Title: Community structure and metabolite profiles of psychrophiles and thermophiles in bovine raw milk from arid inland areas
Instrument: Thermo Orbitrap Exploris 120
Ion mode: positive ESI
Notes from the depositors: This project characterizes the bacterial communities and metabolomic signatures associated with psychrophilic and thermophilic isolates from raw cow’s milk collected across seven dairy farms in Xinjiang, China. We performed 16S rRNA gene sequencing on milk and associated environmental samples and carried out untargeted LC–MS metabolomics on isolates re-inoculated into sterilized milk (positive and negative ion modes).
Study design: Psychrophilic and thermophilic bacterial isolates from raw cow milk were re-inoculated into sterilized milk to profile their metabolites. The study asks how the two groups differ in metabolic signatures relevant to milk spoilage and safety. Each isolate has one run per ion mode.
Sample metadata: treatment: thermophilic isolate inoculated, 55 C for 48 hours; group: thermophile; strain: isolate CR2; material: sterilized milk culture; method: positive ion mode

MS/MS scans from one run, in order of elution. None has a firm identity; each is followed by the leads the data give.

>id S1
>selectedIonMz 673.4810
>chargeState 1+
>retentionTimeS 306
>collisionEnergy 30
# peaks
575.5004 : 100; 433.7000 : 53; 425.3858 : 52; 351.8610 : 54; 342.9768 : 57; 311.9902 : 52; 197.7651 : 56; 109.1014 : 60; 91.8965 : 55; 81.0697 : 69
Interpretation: Best ion formula, uncertain: C37H70O8P+.

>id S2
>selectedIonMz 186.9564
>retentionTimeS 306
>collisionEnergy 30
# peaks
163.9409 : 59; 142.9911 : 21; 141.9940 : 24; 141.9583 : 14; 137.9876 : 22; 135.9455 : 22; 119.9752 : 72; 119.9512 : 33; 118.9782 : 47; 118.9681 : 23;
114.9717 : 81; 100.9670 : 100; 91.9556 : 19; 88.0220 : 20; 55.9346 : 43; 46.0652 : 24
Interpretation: Likely inorganic or metal-containing ion.

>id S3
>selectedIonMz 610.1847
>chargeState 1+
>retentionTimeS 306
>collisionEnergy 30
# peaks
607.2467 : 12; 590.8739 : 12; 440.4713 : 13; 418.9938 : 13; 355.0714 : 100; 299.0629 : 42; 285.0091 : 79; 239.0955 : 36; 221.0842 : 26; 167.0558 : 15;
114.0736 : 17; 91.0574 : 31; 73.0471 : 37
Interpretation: Likely siloxane background ion.

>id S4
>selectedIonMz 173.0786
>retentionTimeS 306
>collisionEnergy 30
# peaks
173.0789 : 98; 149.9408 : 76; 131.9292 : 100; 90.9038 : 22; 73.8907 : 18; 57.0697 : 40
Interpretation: Likely inorganic or metal-containing ion. A better scan would help confirm this. The spectrum may be mixed.

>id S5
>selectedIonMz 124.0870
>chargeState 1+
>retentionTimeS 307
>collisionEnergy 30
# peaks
124.0870 : 100 C6H10N3+ (precursor); 83.0604 : 4 C4H7N2+ (C2H3N lost); 59.0492 : 2; 42.0339 : 37 C2H4N+ (C4H6N2 lost)
Interpretation: [M+H]+ of C6H9N3; best candidate, uncertain: 3,3'-Iminobispropanenitrile, N#CCCNCCC#N. Class: Organonitrogen compounds.
Ranked candidates for C6H9N3 [M+H]+: 0.62 3,3'-Iminobispropanenitrile, N#CCCNCCC#N; 0.38 something else

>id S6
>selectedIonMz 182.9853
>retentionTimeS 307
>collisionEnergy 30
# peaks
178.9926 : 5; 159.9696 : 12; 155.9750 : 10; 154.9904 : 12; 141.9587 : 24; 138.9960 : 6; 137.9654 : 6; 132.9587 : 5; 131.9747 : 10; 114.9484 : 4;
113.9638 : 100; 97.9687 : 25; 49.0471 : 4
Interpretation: Likely inorganic or metal-containing ion.

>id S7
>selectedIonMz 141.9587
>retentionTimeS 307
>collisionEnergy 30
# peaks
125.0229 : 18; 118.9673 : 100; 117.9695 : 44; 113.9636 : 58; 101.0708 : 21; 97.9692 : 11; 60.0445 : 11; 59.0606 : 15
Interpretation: Likely inorganic or metal-containing ion.

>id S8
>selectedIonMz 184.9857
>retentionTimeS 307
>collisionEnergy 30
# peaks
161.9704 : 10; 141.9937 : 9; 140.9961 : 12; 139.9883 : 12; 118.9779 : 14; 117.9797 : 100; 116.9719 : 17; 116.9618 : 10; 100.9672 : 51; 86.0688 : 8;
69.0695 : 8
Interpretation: Likely inorganic or metal-containing ion.

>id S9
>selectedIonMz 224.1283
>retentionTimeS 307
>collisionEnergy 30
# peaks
224.1284 : 100 C12H18NO3+ (precursor); 201.9738 : 5; 200.9727 : 33; 198.0101 : 5; 182.9618 : 3; 179.9984 : 12; 178.9909 : 29; 178.9572 : 4; 177.9565 : 30; 174.9930 : 6;
166.0583 : 7; 165.0548 : 92 C9H9O3+ (C3H9N lost); 159.9462 : 5; 156.9834 : 15; 155.9749 : 31; 137.9643 : 8; 132.9590 : 4; 122.0682 : 3; 121.0648 : 45 C8H9O+; 119.0489 : 3;
95.0494 : 3; 93.0700 : 46 C7H9+; 81.0700 : 3; 79.0543 : 15 C6H7+; 60.0808 : 17 C3H10N+; 58.0652 : 27 C3H8N+
Interpretation: Best ion formula, uncertain: C12H18NO3+. The spectrum may be mixed.

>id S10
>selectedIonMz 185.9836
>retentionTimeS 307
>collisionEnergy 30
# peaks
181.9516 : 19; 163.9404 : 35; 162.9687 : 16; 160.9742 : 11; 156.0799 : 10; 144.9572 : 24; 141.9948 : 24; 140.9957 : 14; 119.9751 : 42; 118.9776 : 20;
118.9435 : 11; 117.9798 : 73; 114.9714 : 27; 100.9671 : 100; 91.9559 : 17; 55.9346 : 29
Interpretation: Likely inorganic or metal-containing ion.

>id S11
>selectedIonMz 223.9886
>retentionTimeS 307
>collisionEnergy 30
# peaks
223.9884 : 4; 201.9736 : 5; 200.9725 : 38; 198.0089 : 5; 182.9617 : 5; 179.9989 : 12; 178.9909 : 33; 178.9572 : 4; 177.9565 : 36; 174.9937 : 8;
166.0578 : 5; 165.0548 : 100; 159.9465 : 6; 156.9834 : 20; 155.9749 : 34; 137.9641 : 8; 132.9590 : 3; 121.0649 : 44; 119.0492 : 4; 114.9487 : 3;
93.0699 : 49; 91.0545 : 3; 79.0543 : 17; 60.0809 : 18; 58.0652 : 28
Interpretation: Losses from the precursor: CO2 to 179.9989. No confident formula. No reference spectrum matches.

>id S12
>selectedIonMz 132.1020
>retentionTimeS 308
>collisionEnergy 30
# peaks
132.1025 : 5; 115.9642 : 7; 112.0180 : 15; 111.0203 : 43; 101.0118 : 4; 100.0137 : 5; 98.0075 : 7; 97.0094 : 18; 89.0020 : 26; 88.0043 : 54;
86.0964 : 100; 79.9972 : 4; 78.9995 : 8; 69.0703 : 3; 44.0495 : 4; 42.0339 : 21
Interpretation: Ion C6H14NO2+, likely [M+H]+ of C6H13NO2; structure open. Much of the strong signal is not assigned to this ion. The spectrum may be mixed.

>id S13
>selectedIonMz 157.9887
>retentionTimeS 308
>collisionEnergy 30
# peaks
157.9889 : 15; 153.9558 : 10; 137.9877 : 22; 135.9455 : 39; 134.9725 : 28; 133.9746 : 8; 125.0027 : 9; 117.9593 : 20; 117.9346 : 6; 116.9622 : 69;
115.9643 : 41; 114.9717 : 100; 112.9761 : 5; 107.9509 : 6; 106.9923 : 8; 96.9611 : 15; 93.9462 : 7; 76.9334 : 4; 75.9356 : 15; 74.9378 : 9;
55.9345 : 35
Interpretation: Likely inorganic or metal-containing ion.

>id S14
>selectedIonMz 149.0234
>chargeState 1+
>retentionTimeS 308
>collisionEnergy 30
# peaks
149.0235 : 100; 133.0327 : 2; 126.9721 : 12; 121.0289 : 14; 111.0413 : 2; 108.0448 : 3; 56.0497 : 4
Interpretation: Best ion formula, uncertain: C8H5O3+.

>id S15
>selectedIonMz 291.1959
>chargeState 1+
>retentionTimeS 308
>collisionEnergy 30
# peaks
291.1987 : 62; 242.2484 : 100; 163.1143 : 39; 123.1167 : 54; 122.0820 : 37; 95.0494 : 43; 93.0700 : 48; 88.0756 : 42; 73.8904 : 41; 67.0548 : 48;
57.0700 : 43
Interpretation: Best ion formula, uncertain: C18H27O3+.

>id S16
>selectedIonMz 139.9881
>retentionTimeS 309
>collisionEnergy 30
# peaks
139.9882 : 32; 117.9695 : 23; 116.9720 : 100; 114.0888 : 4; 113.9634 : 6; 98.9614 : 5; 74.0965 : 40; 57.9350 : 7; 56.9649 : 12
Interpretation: Likely inorganic or metal-containing ion.

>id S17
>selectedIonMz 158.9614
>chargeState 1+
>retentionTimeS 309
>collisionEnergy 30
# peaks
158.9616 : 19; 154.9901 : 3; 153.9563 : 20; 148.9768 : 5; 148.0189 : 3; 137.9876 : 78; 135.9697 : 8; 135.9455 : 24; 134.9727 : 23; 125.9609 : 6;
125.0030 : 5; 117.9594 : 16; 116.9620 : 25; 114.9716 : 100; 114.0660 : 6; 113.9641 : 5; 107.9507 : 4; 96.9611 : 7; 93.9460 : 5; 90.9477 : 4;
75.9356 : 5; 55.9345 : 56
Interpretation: Likely inorganic or metal-containing ion.

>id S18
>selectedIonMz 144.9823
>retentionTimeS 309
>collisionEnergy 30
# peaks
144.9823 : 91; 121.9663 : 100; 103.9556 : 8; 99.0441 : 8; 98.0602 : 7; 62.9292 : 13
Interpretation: Likely inorganic or metal-containing ion.

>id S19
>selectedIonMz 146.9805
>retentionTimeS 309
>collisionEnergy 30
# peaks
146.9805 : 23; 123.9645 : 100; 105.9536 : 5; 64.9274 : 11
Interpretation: Likely magnesium adduct ion: MgC2H4N2O2Cl+.
